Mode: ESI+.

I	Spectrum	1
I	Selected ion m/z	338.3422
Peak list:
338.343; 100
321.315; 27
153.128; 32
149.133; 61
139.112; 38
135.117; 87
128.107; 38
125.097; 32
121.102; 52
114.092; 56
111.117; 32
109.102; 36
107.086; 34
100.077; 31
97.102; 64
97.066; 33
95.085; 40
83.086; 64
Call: C22H44NO+; most likely C22H43NO as [M+H]+. No structure assigned. Likely class: Fatty Acyls. Retention time: 474 s.
Peaks: 83.086 C6H11+ | 95.085 C7H11+ | 97.102 C7H13+ | 100.077 C5H10NO+ | 107.086 C8H11+ | 111.117 C8H15+ | 121.102 C9H13+ | 125.097 C8H13O+ | 128.107 C7H14NO+ | 135.117 C10H15+ | 139.112 C9H15O+ | 149.133 C11H17+ | 153.128 C10H17O+ | 321.315 C22H41O+ | 338.343 C22H44NO+ (precursor)

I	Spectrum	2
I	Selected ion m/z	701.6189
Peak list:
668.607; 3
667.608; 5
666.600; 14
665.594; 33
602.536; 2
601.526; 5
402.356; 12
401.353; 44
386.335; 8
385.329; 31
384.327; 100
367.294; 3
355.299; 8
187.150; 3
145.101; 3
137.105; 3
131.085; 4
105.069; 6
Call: Best ion formula, uncertain: C44H81N2O4+. Likely class: Fatty Acyls. Retention time: 575 s.
Peaks: 105.069 C8H9+ | 131.085 C10H11+ | 355.299 C25H39O+ | 384.327 C26H42NO+ | 401.353 C26H45N2O+ | 665.594 C44H77N2O2+
Structure candidates for C44H80N2O4 [M+H]+, most likely first: CCCCCCC(O)CCCCCCCCCCC(=O)NCc1cccc(CNC(=O)CCCCCCCCCCC(O)CCCCCC)c1: 0.28 | CCCCCCC(O)CCCCCCCCCCC(=O)NCc1ccc(CNC(=O)CCCCCCCCCCC(O)CCCCCC)cc1: 0.17 | CCCCCCCC(O)CCCCCCCCCC(=O)NCc1cccc(CNC(=O)CCCCCCCCCC(O)CCCCCCC)c1: 0.03 | none of these: 0.52

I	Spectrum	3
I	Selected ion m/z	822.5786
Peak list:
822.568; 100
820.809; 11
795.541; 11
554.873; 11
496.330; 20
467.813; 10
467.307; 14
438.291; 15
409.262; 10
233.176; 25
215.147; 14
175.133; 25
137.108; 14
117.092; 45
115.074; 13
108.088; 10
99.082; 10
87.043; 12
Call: Small ions: 137.108 C8H13N2+, 87.043 C4H7O2+. Retention time: 626 s.

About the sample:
Instrument: maXis
This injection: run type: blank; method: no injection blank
Project: GFOP - Food - Plate15 grain
Tags: Global FoodOmics, GFOP, food, grain, metabolome, microbiome
